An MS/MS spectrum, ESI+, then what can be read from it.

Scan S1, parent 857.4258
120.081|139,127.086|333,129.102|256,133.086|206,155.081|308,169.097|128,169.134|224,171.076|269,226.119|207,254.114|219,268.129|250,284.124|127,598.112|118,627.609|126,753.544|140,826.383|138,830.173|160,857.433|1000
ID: Precursor loses CH5N to 826.383. By mass alone: 171.076 C7H11N2O3+, 169.134 C9H17N2O+, 169.097 C8H13N2O2+, 155.081 C7H11N2O2+, 129.102 C6H13N2O+, 127.086 C6H11N2O+, 120.081 C8H10N+. Commonly read as 120.081 (phenylalanine immonium), though other structures fit. Retention time: 1.6 min. Energy setting: 35.

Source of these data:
Species: Homo sapiens
Acquired on: Obitrap ID-X Tribrid
This injection: clinical group: deceased body donor; decomposition stage: Skeletonised; material: tibial bone; method: reversed-phase C18, positive ESI, lipidomics; time: 834 days post-mortem
Dataset: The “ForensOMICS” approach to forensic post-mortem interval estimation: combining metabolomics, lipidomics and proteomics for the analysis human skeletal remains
